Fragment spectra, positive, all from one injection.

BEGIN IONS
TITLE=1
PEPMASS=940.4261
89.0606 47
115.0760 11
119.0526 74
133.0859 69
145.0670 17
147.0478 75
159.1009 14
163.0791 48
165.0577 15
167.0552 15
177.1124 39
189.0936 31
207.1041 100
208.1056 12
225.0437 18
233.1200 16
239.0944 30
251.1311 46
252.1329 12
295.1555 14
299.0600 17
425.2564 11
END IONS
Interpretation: By mass alone: 115.0760 C6H11O2+, 89.0606 C4H9O2+. Often a marker: 89.0606 (polyethylene glycol unit); isomers are possible. It comes off at 595 s.

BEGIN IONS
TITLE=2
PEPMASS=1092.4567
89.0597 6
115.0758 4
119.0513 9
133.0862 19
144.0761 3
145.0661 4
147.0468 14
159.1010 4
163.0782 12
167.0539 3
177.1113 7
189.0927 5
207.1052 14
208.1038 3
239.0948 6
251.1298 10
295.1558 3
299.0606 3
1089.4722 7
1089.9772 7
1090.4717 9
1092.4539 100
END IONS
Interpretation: By mass alone: 144.0761 C5H10N3O2+, 115.0758 C6H11O2+, 89.0597 C4H9O2+. Often a marker: 89.0597 (polyethylene glycol unit); isomers are possible. It comes off at 596 s.

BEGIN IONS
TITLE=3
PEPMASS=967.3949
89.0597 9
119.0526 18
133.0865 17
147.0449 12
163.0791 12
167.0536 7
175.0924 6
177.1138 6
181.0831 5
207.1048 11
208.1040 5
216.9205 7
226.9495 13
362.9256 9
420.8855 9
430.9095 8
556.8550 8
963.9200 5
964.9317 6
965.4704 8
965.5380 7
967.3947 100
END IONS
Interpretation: By mass alone: 133.0865 C6H13O3+, 89.0597 C4H9O2+. Often a marker: 133.0865 (polyethylene glycol unit), 89.0597 (polyethylene glycol unit); isomers are possible. It comes off at 598 s.

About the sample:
Source: Homo sapiens
Acquired on: maXis
Preparation in this study: Skin sampled with 50% ethanol-soaked cotton swabs, extracted with 100% methanol, internal standards sulfamethizole and sulfachloropyridazine; reverse-phase C18 LC-MS, ESI positive, maXis Impact HD.
Time: lab visit
Extract: methanol 100%
Material: face skin swab
Clinical group: transplant recipients, chronic illness
Method: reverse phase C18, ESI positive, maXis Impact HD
Side: Right
Treatment: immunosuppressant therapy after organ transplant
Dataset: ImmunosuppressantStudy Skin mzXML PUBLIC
